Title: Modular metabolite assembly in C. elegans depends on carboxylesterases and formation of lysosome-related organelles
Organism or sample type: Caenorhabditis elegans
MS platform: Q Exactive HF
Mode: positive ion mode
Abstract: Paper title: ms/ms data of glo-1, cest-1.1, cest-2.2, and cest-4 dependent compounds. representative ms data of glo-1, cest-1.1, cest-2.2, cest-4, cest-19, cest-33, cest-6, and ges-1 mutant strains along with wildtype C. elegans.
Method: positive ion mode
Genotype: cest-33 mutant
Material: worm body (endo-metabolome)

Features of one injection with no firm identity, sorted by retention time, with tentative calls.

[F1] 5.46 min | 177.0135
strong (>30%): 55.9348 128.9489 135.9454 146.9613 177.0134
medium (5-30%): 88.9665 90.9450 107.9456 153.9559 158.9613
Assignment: Reads as inorganic or metal-containing ion. (p = 0.80)

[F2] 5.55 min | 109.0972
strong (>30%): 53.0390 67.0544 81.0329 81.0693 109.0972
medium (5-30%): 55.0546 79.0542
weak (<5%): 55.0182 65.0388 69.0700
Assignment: Not annotated.

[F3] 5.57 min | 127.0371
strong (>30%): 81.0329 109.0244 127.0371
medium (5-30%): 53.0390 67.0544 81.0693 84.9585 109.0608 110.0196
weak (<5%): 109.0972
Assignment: By mass alone: 81.0329 C5H5O+.

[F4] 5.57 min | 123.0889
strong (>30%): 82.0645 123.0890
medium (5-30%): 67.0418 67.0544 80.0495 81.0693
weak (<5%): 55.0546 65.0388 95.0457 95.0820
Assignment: Unassigned.

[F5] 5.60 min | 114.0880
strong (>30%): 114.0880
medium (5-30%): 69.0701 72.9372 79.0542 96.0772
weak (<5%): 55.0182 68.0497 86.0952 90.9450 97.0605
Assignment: Precursor loses NH3 to 97.0605, H2O to 96.0772.

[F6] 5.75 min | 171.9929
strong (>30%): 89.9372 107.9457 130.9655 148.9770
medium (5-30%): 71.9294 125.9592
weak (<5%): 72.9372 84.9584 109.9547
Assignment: Reads as inorganic or metal-containing ion. (p = 0.80)

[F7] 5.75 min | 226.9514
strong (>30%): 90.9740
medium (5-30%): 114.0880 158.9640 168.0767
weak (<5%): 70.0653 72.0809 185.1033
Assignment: Likely salt cluster ion: C3H3O6Na4+. A better scan would help confirm this. (p = 0.95)

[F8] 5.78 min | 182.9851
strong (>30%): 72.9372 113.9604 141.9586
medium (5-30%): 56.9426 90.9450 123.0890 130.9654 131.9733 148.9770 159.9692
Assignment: Reads as inorganic or metal-containing ion. (p = 0.80)
